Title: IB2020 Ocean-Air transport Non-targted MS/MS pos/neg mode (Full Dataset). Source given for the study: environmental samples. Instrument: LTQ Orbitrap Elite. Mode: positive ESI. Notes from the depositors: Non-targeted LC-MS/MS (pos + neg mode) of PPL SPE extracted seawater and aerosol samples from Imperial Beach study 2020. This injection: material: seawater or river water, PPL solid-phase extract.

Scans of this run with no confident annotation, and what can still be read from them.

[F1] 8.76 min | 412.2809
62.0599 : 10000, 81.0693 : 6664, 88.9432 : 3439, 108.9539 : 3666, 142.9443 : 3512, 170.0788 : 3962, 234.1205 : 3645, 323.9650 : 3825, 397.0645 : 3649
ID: The ion is C19H43NO6P+. This scan alone may not settle the call.

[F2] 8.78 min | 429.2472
83.0848 : 4167 <C6H11+>, 97.1003 : 3315 <C7H13+>, 107.0847 : 1732 <C8H11+>, 111.0796 : 5742 <C7H11O+>, 125.0952 : 10000 <C8H13O+>, 135.0795 : 1921 <C9H11O+>, 139.0744 : 3799 <C8H11O2+>, 143.1056 : 2312 <C8H15O2+>, 153.0900 : 2113 <C9H13O2+>, 157.0849 : 4629 <C8H13O3+>, 171.1004 : 1566 <C9H15O3+>, 189.1109 : 6548 <C9H17O4+>, 203.1265 : 5581 <C10H19O4+>, 429.2414 : 2375 <C22H37O8+ (precursor)>
ID: Likely formula C22H36O8 ([M+H]+, ion C22H37O8+).

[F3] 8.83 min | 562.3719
104.1062 : 10000 <C5H14NO+>, 105.1094 : 933, 132.1011 : 3364 <C6H14NO2+>, 178.1064 : 939 <C7H16NO4+>, 562.3705 : 4714 <C32H52NO7+ (precursor)>
ID: [M+H]+ of C32H51NO7; probably LDGCC 22:6, CCC=CCC=CCC=CCC=CCC=CCC=CCCC(=O)OCC(O)COC(OCC[N+](C)(C)C)C(=O)[O-] or a near isomer.
Structure candidates for C32H51NO7 [M+H]+, most likely first: LDGCC 22:6, CCC=CCC=CCC=CCC=CCC=CCC=CCCC(=O)OCC(O)COC(OCC[N+](C)(C)C)C(=O)[O-] (80%); none of these (20%)

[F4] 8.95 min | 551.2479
230.9922 : 790 <C6H8NaO6S+>, 249.0028 : 895 <C6H10NaO7S+>, 325.2328 : 10000 <C17H34NaO4+>, 341.0483 : 439 <C9H18NaO10S+>, 387.2117 : 1199, 469.3103 : 1059, 551.2469 : 1224 <C23H44NaO11S+ (precursor)>
ID: Probably SQMG 14:0, C23H44O11S, as [M+Na]+.

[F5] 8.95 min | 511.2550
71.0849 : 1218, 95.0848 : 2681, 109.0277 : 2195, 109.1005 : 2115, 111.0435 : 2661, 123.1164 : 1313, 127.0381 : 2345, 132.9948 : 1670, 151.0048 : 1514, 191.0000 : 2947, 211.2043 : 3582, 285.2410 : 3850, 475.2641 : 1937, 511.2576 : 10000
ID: Fragments with one fitting formula: 127.0381 C6H7O3+, 111.0435 C6H7O2+, 109.1005 C8H13+, 109.0277 C6H5O2+, 95.0848 C7H11+, 71.0849 C5H11+. Ranked ion formulas (unconfirmed): C23H43O10S+, score 0.17.

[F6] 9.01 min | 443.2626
83.0848 : 871 <C6H11+>, 93.0690 : 590 <C7H9+>, 97.1004 : 3411 <C7H13+>, 107.0847 : 2080 <C8H11+>, 109.1006 : 436 <C8H13+>, 111.0799 : 438 <C7H11O+>, 125.0952 : 10000 <C8H13O+>, 135.0796 : 1774 <C9H11O+>, 139.1107 : 406 <C9H15O+>, 153.0900 : 2142 <C9H13O2+>, 157.1213 : 1281 <C9H17O2+>, 171.1006 : 703 <C9H15O3+>, 185.1170 : 630, 203.1265 : 5679 <C10H19O4+>
ID: Likely formula C23H38O8 ([M+H]+, ion C23H39O8+).

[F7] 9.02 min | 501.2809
95.0850 : 994 <C7H11+>, 121.1008 : 1241 <C9H13+>, 125.0958 : 1208 <C8H13O+>, 133.0856 : 952, 135.0798 : 1263 <C9H11O+>, 148.0516 : 1148 <C9H8O2+•>, 151.0744 : 1578 <C9H11O2+>, 163.1111 : 887 <C11H15O+>, 193.0856 : 993, 247.1326 : 917, 325.2331 : 10000 <C17H34NaO4+>, 373.1961 : 2054 <C20H30NaO5+>, 469.2173 : 1078, 483.2740 : 1029
ID: Best ion formula, uncertain: C27H42NaO7+.

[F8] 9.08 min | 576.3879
73.0277 : 61 <C3H5O2+>, 79.0536 : 67 <C6H7+>, 91.0535 : 82 <C7H7+>, 93.0692 : 87 <C7H9+>, 104.1063 : 74 <C5H14NO+>, 105.0692 : 55 <C8H9+>, 119.0849 : 75 <C9H11+>, 131.0847 : 82 <C10H11+>, 133.1003 : 54 <C10H13+>, 145.1002 : 57 <C11H13+>, 192.1222 : 68 <C8H18NO4+>, 385.2723 : 67, 413.2664 : 142 <C26H37O4+>, 576.3860 : 10000 <C33H54NO7+ (precursor)>
ID: Best ion formula, uncertain: C33H54NO7+.

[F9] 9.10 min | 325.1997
209.1161 : 4983 <C12H17O3+>, 237.1109 : 10000 <C13H17O4+>, 251.1447 : 595, 269.1367 : 1766 <C14H21O5+>, 293.1731 : 403 <C17H25O4+>, 293.2073 : 459, 307.1658 : 486
ID: Best ion formula, uncertain: C18H29O5+. This scan alone may not settle the call.
Structure candidates for C18H28O5 [M+H]+, most likely first: CC(=O)OCC12C(OC(C)=O)CCC(C)(C)C1CCCC21CO1 (9%); Hymeglusin, CC(=CC(=O)O)C=C(C)CC(C)CCCCC1OC(=O)C1CO (5%); none of these (86%)

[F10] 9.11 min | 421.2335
71.0849 : 559 <C5H11+>, 85.1004 : 540 <C6H13+>, 95.0848 : 919 <C7H11+>, 98.9834 : 983 <H4O4P+>, 109.1004 : 597 <C8H13+>, 136.9989 : 5391 <C3H6O4P+>, 155.0094 : 10000 <C3H8O5P+>, 193.0249 : 2620 <C6H10O5P+>, 211.0354 : 2434 <C6H12O6P+>, 211.2044 : 653 <C14H27O+>, 285.2407 : 4834 <C17H33O3+>, 286.2442 : 740, 421.2318 : 2437 <C20H38O7P+ (precursor)>
ID: Probably LPG 14:0, C20H41O9P, as [M+H-2H2O]+.

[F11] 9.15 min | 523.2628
117.0537 : 2169 <C5H9O3+>, 176.9912 : 3713 <C3H7NaO5P+>, 195.0015 : 4817 <C3H9NaO6P+>, 219.0007 : 342 <C5H9NaO6P+>, 269.0389 : 793, 311.2569 : 867, 351.2472 : 383 <C19H36NaO4+>, 369.2589 : 3623 <C19H38NaO5+>, 413.2048 : 1061 <C21H34O6P+>, 431.2159 : 1473 <C21H36O7P+>, 449.2261 : 1111 <C21H38O8P+>, 487.2359 : 366, 505.2458 : 692, 523.2578 : 10000 <C22H45NaO10P+ (precursor)>
ID: A weak lead: LPG 16:0;O, C22H45O10P, [M+Na]+.

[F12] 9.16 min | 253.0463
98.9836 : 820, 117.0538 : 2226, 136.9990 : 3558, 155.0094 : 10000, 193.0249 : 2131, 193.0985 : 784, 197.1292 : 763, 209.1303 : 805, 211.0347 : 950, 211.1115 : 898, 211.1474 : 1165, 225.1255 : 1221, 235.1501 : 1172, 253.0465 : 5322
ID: Neutral losses: C2H4O2 to 193.0249. Ranked ion formulas (unconfirmed): C8H14O7P+, score 0.59. The first would be C8H13O7P as [M+H]+. If C8H14O7P+: fragments: 211.0347 C6H12O6P+, 193.0249 C6H10O5P+, 155.0094 C3H8O5P+, 136.9990 C3H6O4P+, 117.0538 C5H9O3+, 98.9836 H4O4P+.

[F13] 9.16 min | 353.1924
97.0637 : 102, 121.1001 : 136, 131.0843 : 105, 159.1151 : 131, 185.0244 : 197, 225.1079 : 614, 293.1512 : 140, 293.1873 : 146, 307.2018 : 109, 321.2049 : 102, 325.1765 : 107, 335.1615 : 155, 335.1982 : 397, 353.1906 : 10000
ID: Best ion formula, uncertain: C17H30NaO6+. This ion alone may not settle the call.

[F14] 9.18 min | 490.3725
104.1063 : 4368 <C5H14NO+>, 105.1094 : 185, 132.1011 : 1382 <C6H14NO2+>, 490.3712 : 10000 <C26H52NO7+ (precursor)>
ID: [M+H]+ of C26H51NO7; probably LDGCC 16:0, CCCCCCCCCCCCCCCC(=O)OCC(O)COC(OCC[N+](C)(C)C)C(=O)[O-] or a near isomer.
Structure candidates for C26H51NO7 [M+H]+, most likely first: LDGCC 16:0, CCCCCCCCCCCCCCCC(=O)OCC(O)COC(OCC[N+](C)(C)C)C(=O)[O-] (84%); none of these (16%)

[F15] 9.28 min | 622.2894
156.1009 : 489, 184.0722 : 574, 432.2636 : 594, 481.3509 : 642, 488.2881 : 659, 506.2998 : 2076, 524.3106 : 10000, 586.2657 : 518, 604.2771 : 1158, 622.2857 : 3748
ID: Neutral losses: H2O to 604.2771, H3PO4 to 524.3106.

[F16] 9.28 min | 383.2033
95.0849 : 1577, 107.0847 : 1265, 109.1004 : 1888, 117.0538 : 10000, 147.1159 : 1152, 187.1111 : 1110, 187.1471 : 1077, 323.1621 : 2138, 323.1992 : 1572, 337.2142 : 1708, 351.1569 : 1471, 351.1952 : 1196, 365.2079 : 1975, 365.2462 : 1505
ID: Fragments with one fitting formula: 147.1159 C11H15+, 117.0538 C5H9O3+, 109.1004 C8H13+, 107.0847 C8H11+, 95.0849 C7H11+.

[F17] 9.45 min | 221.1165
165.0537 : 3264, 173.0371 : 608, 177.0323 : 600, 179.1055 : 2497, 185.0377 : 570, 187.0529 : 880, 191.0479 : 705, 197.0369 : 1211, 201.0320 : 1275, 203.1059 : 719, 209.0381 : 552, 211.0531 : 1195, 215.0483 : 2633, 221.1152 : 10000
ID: The ion is C13H17O3+.

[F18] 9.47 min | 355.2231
83.0847 : 1792 <C6H11+>, 89.0590 : 1201 <C4H9O2+>, 98.9831 : 2690 <H4O4P+>, 101.0952 : 2600 <C6H13O+>, 124.9986 : 1290 <C2H6O4P+>, 143.0092 : 2123 <C2H8O5P+>, 187.0354 : 1968 <C4H12O6P+>, 199.0715 : 10000 <C6H16O5P+>, 255.1338 : 1101 <C10H24O5P+>, 295.1669 : 1117, 309.2553 : 1242, 323.1969 : 1133, 324.3237 : 1902, 337.2132 : 1293
ID: Likely formula C16H35O6P ([M+H]+, ion C16H36O6P+). Likely class: Organic phosphoric acids and derivatives.
Structure candidates for C16H35O6P [M+H]+, most likely first: CCCCOCCOP(=O)(OCCCC)OCCOCCCC (in silico) (22%); none of these (78%)

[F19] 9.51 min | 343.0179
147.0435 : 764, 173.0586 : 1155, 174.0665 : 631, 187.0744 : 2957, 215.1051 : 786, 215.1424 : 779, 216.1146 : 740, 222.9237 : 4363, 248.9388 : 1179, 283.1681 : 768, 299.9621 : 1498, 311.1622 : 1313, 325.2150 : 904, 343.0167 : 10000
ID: Probably not a sample metabolite as such: calcium adduct ion, CaC9H14NO9Na+.

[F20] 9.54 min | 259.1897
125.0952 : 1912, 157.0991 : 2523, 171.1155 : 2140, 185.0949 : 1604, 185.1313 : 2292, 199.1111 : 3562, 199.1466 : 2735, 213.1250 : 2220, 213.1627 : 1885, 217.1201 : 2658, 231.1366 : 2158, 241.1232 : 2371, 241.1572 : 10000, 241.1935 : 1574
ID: The ion is C14H27O4+. This scan alone may not settle the call.

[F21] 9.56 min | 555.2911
71.0852 : 424 <C5H11+>, 81.0693 : 610 <C6H9+>, 95.0848 : 635 <C7H11+>, 98.9835 : 1062 <H4O4P+>, 109.0274 : 446 <C6H5O2+>, 109.1003 : 719 <C8H13+>, 123.1158 : 576 <C9H15+>, 155.0093 : 10000 <C3H8O5P+>, 184.0724 : 622, 239.2346 : 1111 <C16H31O+>, 313.2719 : 5308 <C19H37O3+>, 317.0603 : 483 <C9H18O10P+>
ID: Probably LPI 16:0, C25H49O12P, as [M+H-H2O]+.

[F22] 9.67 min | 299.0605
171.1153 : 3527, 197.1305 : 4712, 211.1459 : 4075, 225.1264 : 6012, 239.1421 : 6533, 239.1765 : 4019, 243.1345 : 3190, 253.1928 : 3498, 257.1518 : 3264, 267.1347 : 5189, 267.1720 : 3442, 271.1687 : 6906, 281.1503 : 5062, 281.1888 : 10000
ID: Unknown.

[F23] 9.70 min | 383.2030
95.0848 : 78 <C7H11+>, 109.1003 : 277 <C8H13+>, 173.1156 : 62 <C9H17O3+>, 187.0353 : 74, 207.0607 : 71 <C9H12NaO4+>, 253.0657 : 62 <C10H14NaO6+>, 267.1178 : 692 <C12H20NaO5+>, 281.1340 : 369 <C13H22NaO5+>, 323.1636 : 85, 327.1390 : 1420 <C14H24NaO7+>, 347.2171 : 342, 365.2088 : 112, 365.2460 : 133, 383.1998 : 10000 <C18H32NaO7+ (precursor)>
ID: Likely Tributyl citrate, CCCCOC(=O)CC(O)(CC(=O)OCCCC)C(=O)OCCCC (C18H32O7, [M+Na]+).
Structure candidates for C18H32O7 [M+Na]+, most likely first: Tributyl citrate, CCCCOC(=O)CC(O)(CC(=O)OCCCC)C(=O)OCCCC (82%); tris(2-methylpropyl) 2-hydroxypropane-1,2,3-tricarboxylate, CC(C)COC(=O)CC(O)(CC(=O)OCC(C)C)C(=O)OCC(C)C (6%); none of these (12%)

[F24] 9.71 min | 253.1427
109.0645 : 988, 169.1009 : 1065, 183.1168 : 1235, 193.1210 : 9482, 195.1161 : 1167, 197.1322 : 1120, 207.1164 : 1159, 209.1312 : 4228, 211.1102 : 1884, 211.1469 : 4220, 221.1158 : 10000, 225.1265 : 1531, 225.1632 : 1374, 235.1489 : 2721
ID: The ion is C14H21O4+.

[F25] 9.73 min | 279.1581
81.0692 : 781 <C6H9+>, 95.0849 : 1355 <C7H11+>, 109.1003 : 1303 <C8H13+>, 123.1159 : 974 <C9H15+>, 149.0224 : 10000 <C8H5O3+>, 219.0993 : 991 <C13H15O3+>, 219.1371 : 718 <C14H19O2+>, 219.1722 : 1051, 223.1102 : 758, 237.1277 : 1304, 247.1679 : 1197, 251.1419 : 2854, 261.1626 : 761, 261.2191 : 775
ID: Likely formula C16H22O4 ([M+H]+, ion C16H23O4+).
Structure candidates for C16H22O4 [M+H]+, most likely first: Dibutyl phthalate, CCCCOC(=O)c1ccccc1C(=O)OCCCC (17%); Diisobutyl phthalate, CC(C)COC(=O)c1ccccc1C(=O)OCC(C)C (5%); methyl 2-[4-(1-acetyloxy-2-methylpropyl)phenyl]propanoate, COC(=O)C(C)c1ccc(C(OC(C)=O)C(C)C)cc1 (3%); none of these (75%)

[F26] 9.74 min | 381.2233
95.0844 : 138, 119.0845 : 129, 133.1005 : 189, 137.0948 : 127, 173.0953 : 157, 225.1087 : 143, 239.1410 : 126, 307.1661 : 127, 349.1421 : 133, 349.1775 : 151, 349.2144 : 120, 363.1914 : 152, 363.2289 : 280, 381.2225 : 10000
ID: Fragments with one fitting formula: 137.0948 C9H13O+, 133.1005 C10H13+, 119.0845 C9H11+, 95.0844 C7H11+.

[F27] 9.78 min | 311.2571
57.0694 : 344 <C4H9+>, 69.0693 : 1354 <C5H9+>, 71.0849 : 605 <C5H11+>, 81.0692 : 486 <C6H9+>, 83.0848 : 2493 <C6H11+>, 85.1004 : 440 <C6H13+>, 95.0848 : 448 <C7H11+>, 97.1004 : 2698 <C7H13+>, 111.1160 : 1080 <C8H15+>, 121.1003 : 659 <C9H13+>, 135.1160 : 604 <C10H15+>, 149.1315 : 421 <C11H17+>, 219.2092 : 309 <C16H27+>, 311.2565 : 10000 <C19H35O3+ (precursor)>
ID: Likely formula C19H36O4 ([M+H-H2O]+, ion C19H35O3+).

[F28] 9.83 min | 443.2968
89.0593 : 3689 <C4H9O2+>, 97.1007 : 4507 <C7H13+>, 99.0435 : 3765 <C5H7O2+>, 107.0846 : 2643 <C8H11+>, 109.1004 : 2578 <C8H13+>, 121.1002 : 2743 <C9H13+>, 124.9988 : 2570, 125.0954 : 10000 <C8H13O+>, 133.0851 : 2631 <C6H13O3+>, 135.0796 : 3172 <C9H11O+>, 203.1261 : 6283 <C10H19O4+>, 425.3020 : 2474, 431.9948 : 2927, 432.9994 : 2270
ID: Best ion formula, uncertain: C22H44NaO7+. This scan alone may not settle the call.
Structure candidates for C22H44O7 [M+Na]+, most likely first: 3,6,9,12,15-Pentaoxaheptacosanoicacid, CCCCCCCCCCCCOCCOCCOCCOCCOCC(=O)O (33%); none of these (67%)

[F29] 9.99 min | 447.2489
69.0693 : 906 <C5H9+>, 83.0848 : 1873 <C6H11+>, 97.1004 : 1844 <C7H13+>, 98.9834 : 1077 <H4O4P+>, 121.1003 : 1082 <C9H13+>, 135.1160 : 859 <C10H15+>, 136.9990 : 8228 <C3H6O4P+>, 155.0094 : 10000 <C3H8O5P+>, 193.0249 : 4028 <C6H10O5P+>, 211.0354 : 2174 <C6H12O6P+>, 237.2200 : 2856 <C16H29O+>, 311.2563 : 8042 <C19H35O3+>, 312.2598 : 1506, 447.2473 : 6064 <C22H40O7P+ (precursor)>
ID: Best ion formula, uncertain: C22H40O7P+. Likely class: Glycerophospholipids.
